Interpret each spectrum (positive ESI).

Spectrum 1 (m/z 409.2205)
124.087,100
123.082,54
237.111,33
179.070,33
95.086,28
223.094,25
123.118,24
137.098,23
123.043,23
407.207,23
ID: Small ions: 123.118 C9H15+, 95.086 C7H11+. Formula candidates: C20H34NaO7+, score 0.15. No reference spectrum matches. Retention 11.4 min.

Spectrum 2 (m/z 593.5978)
310.312,100 (C20H40NO+)
311.315,25
327.337,24 (C20H43N2O+)
309.327,22 (C20H41N2+)
123.081,11
123.043,8
124.087,7
328.342,6
97.066,6 (C6H9O+)
593.597,6 (C38H77N2O2+ precursor)
ID: Likely CCCCCCCCCCCCCCCCCC(=O)NCCNC(=O)CCCCCCCCCCCCCCCCC or a close isomer (C38H76N2O2, [M+H]+). Likely class: Fatty Acyls. Confidence 0.71. Retention 11.4 min.
Candidates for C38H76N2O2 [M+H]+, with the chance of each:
- CCCCCCCCCCCCCCCCCC(=O)NCCNC(=O)CCCCCCCCCCCCCCCCC: 0.71
- something else: 0.29

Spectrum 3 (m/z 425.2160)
124.088,100
123.081,61
137.097,29 (C9H13O+)
181.086,29
109.102,26 (C8H13+)
295.152,23 (C14H24NaO5+ loss of C6H10O3)
123.043,22
179.105,20 (C9H16NaO2+)
183.063,18
237.111,17
ID: Likely formula C20H34O8 ([M+Na]+, ion C20H34NaO8+). This scan alone may not settle the call. Confidence 0.82. Retention 11.5 min.

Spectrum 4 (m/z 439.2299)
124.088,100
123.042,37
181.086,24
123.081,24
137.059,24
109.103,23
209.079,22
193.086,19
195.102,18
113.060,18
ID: Small ions: 109.103 C8H13+. Formula candidates: C21H36NaO8+, score 0.14. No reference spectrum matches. Retention 11.5 min.

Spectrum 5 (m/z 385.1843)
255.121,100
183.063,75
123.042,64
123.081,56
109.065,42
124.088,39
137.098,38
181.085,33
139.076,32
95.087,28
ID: Small ions: 95.087 C7H11+. Formula candidates: C17H30NaO8+, score 0.15. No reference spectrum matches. Retention 11.6 min.

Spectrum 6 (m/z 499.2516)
124.088,100
123.081,63
181.085,40 (C8H14NaO3+)
255.121,32
237.112,32
123.043,32
137.058,32
179.107,32
195.101,29
97.066,27 (C6H9O+)
ID: Ion formula probably C23H40NaO10+. Confidence 0.56. Retention 11.6 min.

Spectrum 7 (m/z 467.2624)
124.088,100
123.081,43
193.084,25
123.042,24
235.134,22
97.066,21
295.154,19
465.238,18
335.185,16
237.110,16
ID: Formula: undetermined. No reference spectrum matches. Retention 11.6 min.

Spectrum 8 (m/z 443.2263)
124.088,100
123.043,57
123.081,55
255.120,43
181.085,36 (C8H14NaO3+)
183.064,32
137.097,29 (C9H13O+)
97.066,28 (C6H9O+)
179.107,27
237.111,26
ID: Ion formula probably C20H36NaO9+. Another ion of the same compound would help confirm this. Confidence 0.72. Retention 11.7 min.

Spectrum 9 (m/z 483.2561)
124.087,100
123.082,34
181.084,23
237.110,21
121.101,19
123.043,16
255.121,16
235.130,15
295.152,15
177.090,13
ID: Formula: undetermined. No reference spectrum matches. Retention 11.7 min.

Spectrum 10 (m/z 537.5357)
282.280,100 (C18H36NO+)
283.284,19
299.307,19 (C18H39N2O+)
281.296,18 (C18H37N2+)
300.310,4
124.088,3
284.287,3
537.534,3 (C34H69N2O2+ precursor)
123.081,2
97.066,2
ID: [M+H]+ of C34H68N2O2; a weak lead is N-[2-(hexadecanoylamino)ethyl]hexadecanamide, CCCCCCCCCCCCCCCC(=O)NCCNC(=O)CCCCCCCCCCCCCCC or something close to it. Likely class: Fatty Acyls. Confidence 0.68. Retention 11.7 min.
Candidates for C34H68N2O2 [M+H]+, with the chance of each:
- N-[2-(hexadecanoylamino)ethyl]hexadecanamide, CCCCCCCCCCCCCCCC(=O)NCCNC(=O)CCCCCCCCCCCCCCC: 0.68
- something else: 0.32

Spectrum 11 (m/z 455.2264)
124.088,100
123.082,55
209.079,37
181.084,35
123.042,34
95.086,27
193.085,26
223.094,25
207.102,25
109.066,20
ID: Formula: undetermined. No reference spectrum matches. Retention 11.9 min.

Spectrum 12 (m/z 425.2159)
124.088,100
123.082,48
237.108,46
123.043,34
181.085,29 (C8H14NaO3+)
235.138,26
425.219,25 (C20H34NaO8+ precursor)
177.091,24
179.068,24
423.235,24
ID: Likely formula C20H34O8 ([M+Na]+, ion C20H34NaO8+). This scan alone may not settle the call. Confidence 0.86. Retention 12.0 min.

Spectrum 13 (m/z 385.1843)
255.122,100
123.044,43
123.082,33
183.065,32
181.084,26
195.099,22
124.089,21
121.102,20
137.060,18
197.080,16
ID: Small ions: 121.102 C9H13+. Formula candidates: C17H30NaO8+, score 0.15. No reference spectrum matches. Retention 12.1 min.

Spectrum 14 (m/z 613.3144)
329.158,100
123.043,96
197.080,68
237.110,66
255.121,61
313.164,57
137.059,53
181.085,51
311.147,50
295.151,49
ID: Formula candidates: C36H46NaO7+, score 0.08. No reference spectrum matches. Retention 12.3 min.

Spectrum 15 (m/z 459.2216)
255.123,100
123.042,82
181.085,53 (C8H14NaO3+)
197.079,51
137.059,50
183.064,41
237.111,37
179.069,33
269.138,33
195.101,29
ID: Ion formula probably C20H36NaO10+. Another ion of the same compound would help confirm this. Confidence 0.64. Retention 12.3 min.

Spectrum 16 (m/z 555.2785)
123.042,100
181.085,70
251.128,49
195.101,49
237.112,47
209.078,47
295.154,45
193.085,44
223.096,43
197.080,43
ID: Formula candidates: C26H44NaO11+, score 0.10. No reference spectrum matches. Retention 12.4 min.

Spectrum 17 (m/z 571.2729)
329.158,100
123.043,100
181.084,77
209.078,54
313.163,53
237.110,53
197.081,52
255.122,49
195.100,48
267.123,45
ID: Formula candidates: C26H44NaO12+, score 0.14. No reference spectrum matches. Retention 12.4 min.

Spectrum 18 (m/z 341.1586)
209.079,100
183.064,38
341.157,35 (C15H26NaO7+ precursor)
181.085,18 (C8H14NaO3+ loss of C7H12O4)
211.092,17
339.147,17
165.054,16 (C7H10NaO3+ loss of C8H16O4)
123.041,13
193.087,11 (C9H14NaO3+ loss of C6H12O4)
255.121,11
ID: Ion formula probably C15H26NaO7+. Another ion of the same compound would help confirm this. Confidence 0.70. Retention 12.5 min.

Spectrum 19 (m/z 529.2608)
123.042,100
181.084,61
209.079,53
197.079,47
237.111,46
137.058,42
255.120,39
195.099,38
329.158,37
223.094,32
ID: Formula candidates: C24H42NaO11+, score 0.10. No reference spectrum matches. Retention 12.6 min.

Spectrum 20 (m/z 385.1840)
255.121,100
183.064,96
123.042,64
181.085,38 (C8H14NaO3+)
195.102,25
197.080,24
253.103,23
237.111,21
121.065,20 (C8H9O+)
137.059,19
ID: Ion formula probably C17H30NaO8+. Confidence 0.60. Retention 12.6 min.

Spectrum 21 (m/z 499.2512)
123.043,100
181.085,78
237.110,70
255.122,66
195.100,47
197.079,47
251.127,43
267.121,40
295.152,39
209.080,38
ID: Formula candidates: C23H40NaO10+, score 0.12. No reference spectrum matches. Retention 12.6 min.

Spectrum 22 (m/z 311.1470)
181.084,100 (C8H14NaO3+ loss of C6H10O3)
311.146,39 (C14H24NaO6+ precursor)
183.065,38
123.043,38
251.126,37 (C12H20NaO4+ loss of C2H4O2)
251.090,30 (C11H16NaO5+ loss of C3H8O)
179.070,30
309.130,26
253.144,23
163.074,18 (C8H12NaO2+ loss of C6H12O4)
ID: Ion formula probably C14H24NaO6+. The call may need more than this one scan. Confidence 0.60. Retention 12.7 min.

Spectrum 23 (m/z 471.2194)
209.080,100
123.043,67
267.122,52
255.120,48
181.085,45 (C8H14NaO3+)
223.095,44 (C10H16NaO4+)
237.112,39
281.139,38
137.058,36
197.079,34
ID: Ion formula probably C21H36NaO10+. Another ion of the same compound would help confirm this. Confidence 0.68. Retention 12.7 min.

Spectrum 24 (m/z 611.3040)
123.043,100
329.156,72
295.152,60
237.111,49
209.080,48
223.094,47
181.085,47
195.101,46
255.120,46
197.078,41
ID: Formula candidates: C29H48NaO12+, score 0.12. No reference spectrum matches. Retention 12.7 min.

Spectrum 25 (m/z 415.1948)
209.080,100
123.043,71
255.122,65
197.080,23
223.097,23
415.195,20 (C18H32NaO9+ precursor)
179.069,20
137.059,17
181.085,17 (C8H14NaO3+)
193.085,16 (C9H14NaO3+)
ID: Ion formula probably C18H32NaO9+. Another ion of the same compound would help confirm this. Confidence 0.90. Retention 12.7 min.

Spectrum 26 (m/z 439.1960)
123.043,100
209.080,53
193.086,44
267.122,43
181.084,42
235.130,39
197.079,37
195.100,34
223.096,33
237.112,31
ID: Formula: undetermined. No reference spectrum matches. Retention 12.8 min.

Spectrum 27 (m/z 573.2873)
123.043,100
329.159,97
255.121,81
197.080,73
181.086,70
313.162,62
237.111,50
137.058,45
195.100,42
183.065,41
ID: Formula candidates: C26H46NaO12+, score 0.09. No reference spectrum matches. Retention 12.8 min.

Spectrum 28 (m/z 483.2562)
123.042,100
237.111,52
181.085,52 (C8H14NaO3+)
209.080,48
295.152,41 (C14H24NaO5+ loss of C9H16O4)
235.131,40 (C12H20NaO3+)
223.096,39 (C10H16NaO4+)
255.123,37
483.258,36 (C23H40NaO9+ precursor)
137.059,36
ID: Ion formula probably C23H40NaO9+. This scan alone may not settle the call. Confidence 0.72. Retention 12.8 min.

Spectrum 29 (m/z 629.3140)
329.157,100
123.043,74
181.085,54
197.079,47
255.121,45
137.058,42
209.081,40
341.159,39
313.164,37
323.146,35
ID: Formula candidates: C29H50NaO13+, score 0.12. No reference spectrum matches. Retention 12.8 min.

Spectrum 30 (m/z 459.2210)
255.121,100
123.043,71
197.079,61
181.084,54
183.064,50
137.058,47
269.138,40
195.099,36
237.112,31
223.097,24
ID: Likely magnesium adduct ion: MgC16H38N3O8Cl+. This scan alone may not settle the call. Confidence 0.83. Retention 12.9 min.

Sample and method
Source given for the study: Homo sapiens
Instrument: maXis
Study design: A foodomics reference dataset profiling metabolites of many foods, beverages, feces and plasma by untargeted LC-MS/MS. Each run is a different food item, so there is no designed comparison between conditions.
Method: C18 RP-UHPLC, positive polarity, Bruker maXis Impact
Extract: ethanol
Dataset: CIAO C18-LC-MS/MS Positive Polarity
